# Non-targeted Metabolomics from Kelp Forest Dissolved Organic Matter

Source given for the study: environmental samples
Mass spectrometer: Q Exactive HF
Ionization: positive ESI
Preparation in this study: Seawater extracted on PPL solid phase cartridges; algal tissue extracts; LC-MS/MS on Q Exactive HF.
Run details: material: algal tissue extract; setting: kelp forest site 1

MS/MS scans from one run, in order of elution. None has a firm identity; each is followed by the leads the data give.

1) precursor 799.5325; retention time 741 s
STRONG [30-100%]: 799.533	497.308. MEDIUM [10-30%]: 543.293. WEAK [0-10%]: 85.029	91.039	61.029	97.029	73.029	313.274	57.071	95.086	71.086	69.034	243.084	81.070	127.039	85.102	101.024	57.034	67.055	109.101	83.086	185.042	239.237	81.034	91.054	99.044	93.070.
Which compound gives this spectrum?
Ion C45H76NaO10+, likely [M+Na]+ of C45H76O10; structure open.
Peak formulas, by exact mass: 57.034 C3H5O+ | 57.071 C4H9+ | 61.029 C2H5O2+ | 67.055 C5H7+ | 69.034 C4H5O+ | 71.086 C5H11+ | 73.029 C3H5O2+ | 81.034 C5H5O+ | 81.070 C6H9+ | 83.086 C6H11+ | 85.029 C4H5O2+ | 85.102 C6H13+ | 91.039 C3H7O3+ | 91.054 C7H7+ | 93.070 C7H9+ | 95.086 C7H11+ | 97.029 C5H5O2+ | 99.044 C5H7O2+ | 101.024 C4H5O3+ | 109.101 C8H13+ | 127.039 C6H7O3+ | 185.042 C6H10NaO5+ | 243.084 C9H16NaO6+ | 543.293 C29H44NaO8+ | 799.533 C45H76NaO10+ precursor

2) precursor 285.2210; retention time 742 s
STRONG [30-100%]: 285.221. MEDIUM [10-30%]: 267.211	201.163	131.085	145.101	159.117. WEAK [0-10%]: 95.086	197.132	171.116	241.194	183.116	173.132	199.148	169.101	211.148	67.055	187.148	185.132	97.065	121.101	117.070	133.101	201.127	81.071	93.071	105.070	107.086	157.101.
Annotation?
Tentatively the lipid FA 20:5 (C20H30O2, [M+H-H2O]+).
Peak formulas, by exact mass: 67.055 C5H7+ | 81.071 C6H9+ | 93.071 C7H9+ | 95.086 C7H11+ | 97.065 C6H9O+ | 105.070 C8H9+ | 107.086 C8H11+ | 117.070 C9H9+ | 121.101 C9H13+ | 131.085 C10H11+ | 133.101 C10H13+ | 145.101 C11H13+ | 157.101 C12H13+ | 159.117 C12H15+ | 169.101 C13H13+ | 187.148 C14H19+ loss of C6H10O | 197.132 C15H17+ loss of C5H12O | 199.148 C15H19+ loss of C5H10O | 267.211 C20H27+ loss of H2O | 285.221 C20H29O+ precursor

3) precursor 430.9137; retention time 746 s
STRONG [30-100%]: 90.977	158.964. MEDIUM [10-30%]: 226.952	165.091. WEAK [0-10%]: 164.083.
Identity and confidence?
Likely salt cluster ion: C6H6O12Na7+.

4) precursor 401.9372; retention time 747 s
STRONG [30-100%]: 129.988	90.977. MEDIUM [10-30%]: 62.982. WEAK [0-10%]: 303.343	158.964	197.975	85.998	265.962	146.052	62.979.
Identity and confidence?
Likely inorganic or metal-containing ion.

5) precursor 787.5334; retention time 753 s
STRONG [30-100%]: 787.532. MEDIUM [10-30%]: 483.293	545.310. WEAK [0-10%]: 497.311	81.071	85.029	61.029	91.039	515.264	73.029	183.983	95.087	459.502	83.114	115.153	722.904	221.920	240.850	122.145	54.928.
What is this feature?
Tentative composition C44H76NaO10+.
Peak formulas, by exact mass: 61.029 C2H5O2+ | 73.029 C3H5O2+ | 81.071 C6H9+ | 85.029 C4H5O2+ | 91.039 C3H7O3+ | 95.087 C7H11+ | 483.293 C24H44NaO8+ | 497.311 C25H46NaO8+ | 515.264 C27H40NaO8+ | 545.310 C29H46NaO8+ | 787.532 C44H76NaO10+ precursor

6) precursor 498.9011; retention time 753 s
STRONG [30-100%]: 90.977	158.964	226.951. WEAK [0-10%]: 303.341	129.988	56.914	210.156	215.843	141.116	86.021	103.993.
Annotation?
Likely salt cluster ion: C7H3O10F6Na6+.

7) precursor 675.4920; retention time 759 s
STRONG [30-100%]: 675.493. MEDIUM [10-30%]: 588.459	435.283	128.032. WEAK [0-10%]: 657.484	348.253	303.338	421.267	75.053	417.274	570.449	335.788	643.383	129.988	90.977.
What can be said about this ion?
Ion C37H68N2NaO7+, likely [M+Na]+ of C37H68N2O7; structure open. Class: Carboxylic acids and derivatives.
Peak formulas, by exact mass: 128.032 C3H7NNaO3+ | 348.253 C19H35NNaO3+ | 417.274 C22H38N2NaO4+ | 421.267 C21H38N2NaO5+ | 435.283 C22H40N2NaO5+ | 657.484 C37H66N2NaO6+ loss of H2O | 675.493 C37H68N2NaO7+ precursor
Candidates for C37H68N2O7 [M+Na]+, with the chance of each: CC(C)CCCCCCCC=CCCC(=O)OC(CCCCCCCCCCCC(C)C)CC(=O)NCC(=O)NC(CO)C(=O)O, p=0.48 | CCCCCC=CCCCCCCCC(=O)OC(CCCCCCCC)CCCCCCCC(=O)NCC(=O)NC(CO)C(=O)O, p=0.12 | not listed, p=0.40

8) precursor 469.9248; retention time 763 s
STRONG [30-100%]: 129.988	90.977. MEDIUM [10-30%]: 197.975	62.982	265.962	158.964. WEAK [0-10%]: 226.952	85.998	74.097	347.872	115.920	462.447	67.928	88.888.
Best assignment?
Likely inorganic or metal-containing ion.
